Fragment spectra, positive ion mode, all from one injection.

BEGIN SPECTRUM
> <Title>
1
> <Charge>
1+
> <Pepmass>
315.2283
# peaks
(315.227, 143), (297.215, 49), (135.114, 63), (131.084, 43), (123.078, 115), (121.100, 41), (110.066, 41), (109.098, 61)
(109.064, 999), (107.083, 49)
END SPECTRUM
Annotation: Ion formula probably C21H31O2+. This ion alone may not settle the call. Confidence 0.87. Retention 6.8 min. Collision energy 23.
Peak formulas, by exact mass: 109.064 C7H9O+; 121.100 C9H13+; 131.084 C10H11+; 315.227 C21H31O2+ (precursor)

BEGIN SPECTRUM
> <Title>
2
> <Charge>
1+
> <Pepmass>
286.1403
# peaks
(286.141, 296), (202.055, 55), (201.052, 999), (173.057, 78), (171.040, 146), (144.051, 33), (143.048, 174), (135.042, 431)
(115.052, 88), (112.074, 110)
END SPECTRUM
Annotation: Likely Piperine, O=C(C=CC=Cc1ccc2c(c1)OCO2)N1CCCCC1 (C17H19NO3, [M+H]+). This scan alone may not settle the call. Confidence 0.85. Retention 6.9 min. Collision energy 20.
Possible structures for C17H19NO3 [M+H]+ (probability): Piperine, O=C(C=CC=Cc1ccc2c(c1)OCO2)N1CCCCC1: 85%; other: 15%
Peak formulas, by exact mass: 112.074 C6H10NO+; 143.048 C10H7O+; 173.057 C11H9O2+; 201.052 C12H9O3+ (loss of C5H11N); 286.141 C17H20NO3+ (precursor)

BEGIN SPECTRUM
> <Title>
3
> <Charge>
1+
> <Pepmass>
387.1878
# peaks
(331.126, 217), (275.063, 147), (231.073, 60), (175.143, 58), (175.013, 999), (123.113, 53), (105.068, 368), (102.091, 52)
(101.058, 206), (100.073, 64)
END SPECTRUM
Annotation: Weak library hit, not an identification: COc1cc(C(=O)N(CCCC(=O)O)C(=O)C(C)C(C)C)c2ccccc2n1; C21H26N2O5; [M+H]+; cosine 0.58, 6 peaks. No formula scored well. Losses from the precursor: C4H8 to 331.126. Low-mass fragments fit 105.068 C8H9+, 102.091 C5H12NO+. Retention 6.9 min. Collision energy 29.

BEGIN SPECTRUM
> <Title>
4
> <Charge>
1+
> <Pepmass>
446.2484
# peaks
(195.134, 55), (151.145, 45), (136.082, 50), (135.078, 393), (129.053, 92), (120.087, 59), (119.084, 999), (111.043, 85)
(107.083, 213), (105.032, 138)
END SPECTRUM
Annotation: C25H36NO6+; most likely C25H32O6 as [M+NH4]+. No structure assigned. Confidence 0.86. Retention 6.9 min. Collision energy 33.
Possible structures for C25H32O6 [M+NH4]+ (probability): Cc1ccc(C2OC(C(O)CO)C3OC(c4ccc(C)c(C)c4)OC(C)C3O2)cc1C: 13%; Cc1ccc(C2OC3COC(c4ccc(C(C)C)cc4)OC3C(C(O)CO)O2)cc1C: 9%; Cc1ccc(C2OCC3OC(c4ccc(C(C)C)cc4)OC(C(O)CO)C3O2)cc1C: 5%; other: 73%
Peak formulas, by exact mass: 105.032 C7H5O+; 111.043 C6H7O2+; 119.084 C9H11+; 129.053 C6H9O3+; 135.078 C9H11O+

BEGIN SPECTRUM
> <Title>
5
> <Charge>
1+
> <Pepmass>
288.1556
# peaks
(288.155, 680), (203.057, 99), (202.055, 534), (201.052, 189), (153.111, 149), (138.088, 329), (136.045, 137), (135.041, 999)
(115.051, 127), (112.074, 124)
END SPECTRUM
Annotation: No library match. No formula scored well. Low-mass fragments fit 153.111 C7H13N4+. Retention 6.9 min. Collision energy 21.

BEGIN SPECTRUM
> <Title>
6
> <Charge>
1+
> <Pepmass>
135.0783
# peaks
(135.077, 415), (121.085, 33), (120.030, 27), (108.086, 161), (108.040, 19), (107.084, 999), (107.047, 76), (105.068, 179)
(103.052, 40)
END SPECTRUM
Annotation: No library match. No formula scored well. Losses from the precursor: CO to 107.084, CH2O to 105.068. Low-mass fragments fit 107.084 C8H11+. Retention 6.9 min. Collision energy 8.

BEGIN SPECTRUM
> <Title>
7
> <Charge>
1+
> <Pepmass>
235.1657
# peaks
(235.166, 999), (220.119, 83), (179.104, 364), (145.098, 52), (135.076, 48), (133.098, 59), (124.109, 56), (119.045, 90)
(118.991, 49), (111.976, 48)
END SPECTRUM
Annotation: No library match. No formula scored well. Losses from the precursor: C4H8 to 179.104. Retention 7.0 min. Collision energy 16.

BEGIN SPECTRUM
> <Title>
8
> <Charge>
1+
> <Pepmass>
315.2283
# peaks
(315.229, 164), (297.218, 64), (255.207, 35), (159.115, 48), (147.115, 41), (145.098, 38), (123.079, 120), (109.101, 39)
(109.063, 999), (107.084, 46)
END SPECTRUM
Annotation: Tentatively progesterone, CC(=O)C1CCC2C3CCC4=CC(=O)CCC4(C)C3CCC12C (C21H30O2, [M+H]+). Confidence 0.60. Retention 7.0 min. Collision energy 23.
Possible structures for C21H30O2 [M+H]+ (probability): progesterone, CC(=O)C1CCC2C3CCC4=CC(=O)CCC4(C)C3CCC12C: 60%; C=C1CCC(O)CC1=CC=C1CCCC2(C)C(C(C)=O)CCC12: 8%; CC(=O)C1CCC2C1CCC1(C)C2CCC2=CC(=O)CCC21C: 7%; CC(C)C12CCC3C(CCC4=CC(=O)CCC43C)C1CCC2=O: 4%; other: 21%
Peak formulas, by exact mass: 107.084 C8H11+; 109.063 C7H9O+; 123.079 C8H11O+; 147.115 C11H15+; 159.115 C12H15+; 297.218 C21H29O+ (loss of H2O); 315.229 C21H31O2+ (precursor)

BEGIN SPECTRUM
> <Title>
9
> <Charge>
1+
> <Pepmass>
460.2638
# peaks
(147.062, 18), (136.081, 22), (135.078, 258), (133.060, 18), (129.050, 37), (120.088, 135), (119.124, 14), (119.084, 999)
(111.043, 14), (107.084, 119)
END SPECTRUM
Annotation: The ion is C26H38NO6+. This scan alone may not settle the call. Confidence 0.93. Retention 7.0 min. Collision energy 34.
Peak formulas, by exact mass: 107.084 C8H11+; 119.084 C9H11+

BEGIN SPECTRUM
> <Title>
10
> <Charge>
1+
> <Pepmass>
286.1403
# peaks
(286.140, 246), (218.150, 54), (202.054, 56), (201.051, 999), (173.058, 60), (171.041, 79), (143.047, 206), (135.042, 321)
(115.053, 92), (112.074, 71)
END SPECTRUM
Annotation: The ion is C17H20NO3+. This scan alone may not settle the call. Much of the strong signal is not assigned to this ion. Retention 7.0 min. Collision energy 20.

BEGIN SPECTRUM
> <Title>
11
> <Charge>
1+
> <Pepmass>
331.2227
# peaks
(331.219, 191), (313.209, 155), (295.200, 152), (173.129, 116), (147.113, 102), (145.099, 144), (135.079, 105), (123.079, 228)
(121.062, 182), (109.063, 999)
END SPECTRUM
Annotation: The ion is C21H31O3+. This scan alone may not settle the call. Much of the strong signal is not assigned to this ion. Retention 7.0 min. Collision energy 24.

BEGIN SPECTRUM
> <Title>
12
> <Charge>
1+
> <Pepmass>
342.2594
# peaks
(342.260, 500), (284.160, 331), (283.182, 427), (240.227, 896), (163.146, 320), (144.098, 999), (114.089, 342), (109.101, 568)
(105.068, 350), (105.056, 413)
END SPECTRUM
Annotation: Ion formula probably C19H36NO4+. This scan alone may not settle the call. Much of the strong signal is not assigned to this ion. Retention 7.0 min. Collision energy 25.

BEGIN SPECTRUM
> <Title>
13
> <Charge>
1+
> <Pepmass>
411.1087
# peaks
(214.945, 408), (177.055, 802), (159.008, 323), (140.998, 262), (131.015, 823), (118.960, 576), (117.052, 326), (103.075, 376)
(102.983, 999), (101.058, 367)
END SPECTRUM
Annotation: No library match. No formula scored well. Low-mass fragments fit 103.075 C5H11O2+. Retention 7.0 min. Collision energy 30.

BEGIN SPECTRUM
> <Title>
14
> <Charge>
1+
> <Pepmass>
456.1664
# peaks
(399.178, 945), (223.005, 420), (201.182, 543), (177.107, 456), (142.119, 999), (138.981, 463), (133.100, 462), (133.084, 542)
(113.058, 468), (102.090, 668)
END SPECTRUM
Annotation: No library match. No formula scored well. Low-mass fragments fit 133.100 C10H13+. Retention 7.1 min. Collision energy 34.

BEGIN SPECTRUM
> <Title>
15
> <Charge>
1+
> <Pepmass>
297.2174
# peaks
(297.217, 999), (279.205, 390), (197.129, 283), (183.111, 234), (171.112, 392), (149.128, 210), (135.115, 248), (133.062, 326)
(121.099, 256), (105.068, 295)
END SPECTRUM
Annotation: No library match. No formula scored well. Low-mass fragments fit 135.115 C10H15+. Retention 7.1 min. Collision energy 21.

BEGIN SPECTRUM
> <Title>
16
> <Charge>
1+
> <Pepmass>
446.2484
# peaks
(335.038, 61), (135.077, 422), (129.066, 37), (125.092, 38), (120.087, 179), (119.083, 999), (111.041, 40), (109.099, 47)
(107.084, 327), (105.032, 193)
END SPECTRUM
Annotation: The ion is C25H36NO6+. This scan alone may not settle the call. Much of the strong signal is not assigned to this ion. Retention 7.1 min. Collision energy 33.

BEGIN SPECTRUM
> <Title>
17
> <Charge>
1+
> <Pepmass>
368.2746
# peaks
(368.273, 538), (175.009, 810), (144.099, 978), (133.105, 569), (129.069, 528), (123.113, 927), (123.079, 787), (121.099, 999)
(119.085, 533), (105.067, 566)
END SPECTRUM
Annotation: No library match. No formula scored well. Low-mass fragments fit 129.069 C10H9+, 119.085 C9H11+. Retention 7.1 min. Collision energy 27.

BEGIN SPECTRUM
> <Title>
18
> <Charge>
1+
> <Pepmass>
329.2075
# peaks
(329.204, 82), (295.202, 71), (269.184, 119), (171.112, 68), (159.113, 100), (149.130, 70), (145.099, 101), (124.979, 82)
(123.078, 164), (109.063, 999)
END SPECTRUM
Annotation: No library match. No formula scored well. Low-mass fragments fit 145.099 C11H13+. Retention 7.1 min. Collision energy 24.

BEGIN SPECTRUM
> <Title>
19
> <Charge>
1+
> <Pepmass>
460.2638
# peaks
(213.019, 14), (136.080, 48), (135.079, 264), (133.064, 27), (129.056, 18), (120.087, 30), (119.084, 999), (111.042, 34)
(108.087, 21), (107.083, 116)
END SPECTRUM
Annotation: The ion is C26H38NO6+. This scan alone may not settle the call. Confidence 0.93. Retention 7.2 min. Collision energy 34.
Peak formulas, by exact mass: 119.084 C9H11+; 135.079 C9H11O+

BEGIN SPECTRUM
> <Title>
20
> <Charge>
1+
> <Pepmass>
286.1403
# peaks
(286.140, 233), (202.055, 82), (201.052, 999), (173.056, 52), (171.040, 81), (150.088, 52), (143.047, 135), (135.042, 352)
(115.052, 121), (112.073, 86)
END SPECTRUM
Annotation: The ion is C17H20NO3+. This scan alone may not settle the call. Much of the strong signal is not assigned to this ion. Retention 7.2 min. Collision energy 20.

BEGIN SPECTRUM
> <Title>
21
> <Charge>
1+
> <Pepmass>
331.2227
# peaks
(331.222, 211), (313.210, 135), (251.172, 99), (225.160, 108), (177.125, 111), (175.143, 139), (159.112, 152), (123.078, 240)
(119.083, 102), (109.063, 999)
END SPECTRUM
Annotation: The ion is C21H31O3+. This scan alone may not settle the call. Confidence 0.96. Retention 7.2 min. Collision energy 24.
Possible structures for C21H30O3 [M+H]+ (probability): hydroxyprogesterone, CC(=O)C1(O)CCC2C3CCC4=CC(=O)CCC4(C)C3CCC21C: 9%; Trestolone acetate, CC(=O)OC1CCC2C3C(C)CC4=CC(=O)CCC4C3CCC12C: 7%; 16alpha-hydroxyprogesterone, CC(=O)C1C(O)CC2C3CCC4=CC(=O)CCC4(C)C3CCC21C: 5%; CC(=O)C1(O)CC(C)C2C3CCC4=CC(=O)CCC4C3CCC21C: 4%; CCC12CCC3C4CCC(=O)C=C4CCC3C1CCC2C(=O)CO: 3%; other: 72%
Peak formulas, by exact mass: 109.063 C7H9O+; 177.125 C12H17O+; 331.222 C21H31O3+ (precursor)

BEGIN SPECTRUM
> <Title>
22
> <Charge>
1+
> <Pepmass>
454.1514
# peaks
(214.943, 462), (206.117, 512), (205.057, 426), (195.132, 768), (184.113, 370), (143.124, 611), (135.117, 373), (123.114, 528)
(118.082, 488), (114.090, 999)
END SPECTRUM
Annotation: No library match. No formula scored well. Low-mass fragments fit 135.117 C10H15+. Retention 7.2 min. Collision energy 34.

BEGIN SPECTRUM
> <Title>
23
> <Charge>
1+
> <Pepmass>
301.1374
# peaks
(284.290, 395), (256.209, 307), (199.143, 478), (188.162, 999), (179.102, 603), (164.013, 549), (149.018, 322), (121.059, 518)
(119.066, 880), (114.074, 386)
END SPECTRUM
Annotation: Ion formula probably C16H22NaO4+. This scan alone may not settle the call. Much of the strong signal is not assigned to this ion. Retention 7.3 min. Collision energy 22.

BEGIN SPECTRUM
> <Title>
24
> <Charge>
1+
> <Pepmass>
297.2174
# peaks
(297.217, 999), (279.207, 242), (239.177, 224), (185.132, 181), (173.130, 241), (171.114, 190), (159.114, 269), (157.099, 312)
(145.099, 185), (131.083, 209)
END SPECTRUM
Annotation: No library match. No formula scored well. Losses from the precursor: H2O to 279.207. Retention 7.3 min. Collision energy 21.

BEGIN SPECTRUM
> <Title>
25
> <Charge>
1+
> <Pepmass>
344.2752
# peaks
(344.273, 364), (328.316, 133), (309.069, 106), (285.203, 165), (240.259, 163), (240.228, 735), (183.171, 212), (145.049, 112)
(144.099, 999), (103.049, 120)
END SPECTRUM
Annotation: The ion is C19H38NO4+. This scan alone may not settle the call. Much of the strong signal is not assigned to this ion. Retention 7.3 min. Collision energy 25.

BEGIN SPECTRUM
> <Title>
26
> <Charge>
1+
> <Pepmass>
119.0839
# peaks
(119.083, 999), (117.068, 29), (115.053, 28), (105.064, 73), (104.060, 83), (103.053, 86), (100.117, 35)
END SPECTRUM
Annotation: The ion is C9H11+. This scan alone may not settle the call. Retention 7.3 min. Collision energy 7.

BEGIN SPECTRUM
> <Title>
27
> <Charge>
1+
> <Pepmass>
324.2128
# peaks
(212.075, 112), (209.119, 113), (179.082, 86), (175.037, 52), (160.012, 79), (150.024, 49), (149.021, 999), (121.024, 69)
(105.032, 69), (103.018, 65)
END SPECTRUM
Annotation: The ion is C18H30NO4+. This scan alone may not settle the call. Much of the strong signal is not assigned to this ion. Retention 7.3 min. Collision energy 23.

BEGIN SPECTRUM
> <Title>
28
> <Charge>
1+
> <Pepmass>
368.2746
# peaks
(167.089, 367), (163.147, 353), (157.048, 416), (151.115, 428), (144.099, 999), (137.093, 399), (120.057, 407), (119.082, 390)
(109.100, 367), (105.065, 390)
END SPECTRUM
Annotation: Ion formula probably C21H38NO4+. This scan alone may not settle the call. Much of the strong signal is not assigned to this ion. Retention 7.3 min. Collision energy 27.

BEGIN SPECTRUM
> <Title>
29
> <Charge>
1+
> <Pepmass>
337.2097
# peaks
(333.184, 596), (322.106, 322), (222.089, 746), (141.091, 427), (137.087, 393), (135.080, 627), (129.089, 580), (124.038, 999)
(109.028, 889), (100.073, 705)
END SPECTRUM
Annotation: The ion is C21H30NaO2+. This ion alone may not settle the call. Much of the strong signal is not assigned to this ion. Retention 7.3 min. Collision energy 25.

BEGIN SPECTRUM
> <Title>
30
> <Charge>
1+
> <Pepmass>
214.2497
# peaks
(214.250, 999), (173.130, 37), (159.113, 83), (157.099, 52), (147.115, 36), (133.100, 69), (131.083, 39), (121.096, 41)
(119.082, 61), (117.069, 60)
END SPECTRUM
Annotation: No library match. No formula scored well. Retention 7.3 min. Collision energy 15.

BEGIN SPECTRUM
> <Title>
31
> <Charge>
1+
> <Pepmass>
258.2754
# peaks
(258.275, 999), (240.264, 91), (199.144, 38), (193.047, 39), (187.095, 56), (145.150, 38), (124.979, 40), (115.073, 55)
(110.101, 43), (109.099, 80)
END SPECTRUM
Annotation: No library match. No formula scored well. Losses from the precursor: H2O to 240.264. Retention 7.3 min. Collision energy 18.2.

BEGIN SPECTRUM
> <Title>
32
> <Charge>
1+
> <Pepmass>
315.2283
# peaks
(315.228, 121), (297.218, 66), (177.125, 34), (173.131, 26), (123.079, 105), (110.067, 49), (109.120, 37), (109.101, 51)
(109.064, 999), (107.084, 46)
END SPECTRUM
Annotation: Tentatively progesterone, CC(=O)C1CCC2C3CCC4=CC(=O)CCC4(C)C3CCC12C (C21H30O2, [M+H]+). Confidence 0.60. Retention 7.4 min. Collision energy 23.
Possible structures for C21H30O2 [M+H]+ (probability): progesterone, CC(=O)C1CCC2C3CCC4=CC(=O)CCC4(C)C3CCC12C: 60%; C=C1CCC(O)CC1=CC=C1CCCC2(C)C(C(C)=O)CCC12: 8%; CC(=O)C1CCC2C1CCC1(C)C2CCC2=CC(=O)CCC21C: 7%; CC(C)C12CCC3C(CCC4=CC(=O)CCC43C)C1CCC2=O: 4%; other: 21%
Peak formulas, by exact mass: 107.084 C8H11+; 109.064 C7H9O+; 123.079 C8H11O+; 297.218 C21H29O+ (loss of H2O); 315.228 C21H31O2+ (precursor)

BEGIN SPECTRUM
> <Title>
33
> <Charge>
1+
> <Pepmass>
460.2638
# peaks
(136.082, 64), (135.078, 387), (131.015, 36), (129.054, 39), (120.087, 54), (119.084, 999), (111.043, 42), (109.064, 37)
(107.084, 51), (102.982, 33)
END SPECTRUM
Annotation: The ion is C26H38NO6+. This scan alone may not settle the call. Confidence 0.94. Retention 7.4 min. Collision energy 34.
Peak formulas, by exact mass: 107.084 C8H11+; 111.043 C6H7O2+; 119.084 C9H11+; 135.078 C9H11O+

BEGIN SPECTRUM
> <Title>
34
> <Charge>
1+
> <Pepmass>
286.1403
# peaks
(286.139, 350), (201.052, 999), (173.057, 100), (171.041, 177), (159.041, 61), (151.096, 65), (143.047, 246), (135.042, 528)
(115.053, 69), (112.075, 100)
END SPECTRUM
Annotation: The ion is C17H20NO3+. This scan alone may not settle the call. Much of the strong signal is not assigned to this ion. Retention 7.4 min. Collision energy 20.

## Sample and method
Organism: Homo sapiens
MS platform: Agilent 6550 QTOF
Method: RPLC positive mode
Material: follicular fluid
Sample: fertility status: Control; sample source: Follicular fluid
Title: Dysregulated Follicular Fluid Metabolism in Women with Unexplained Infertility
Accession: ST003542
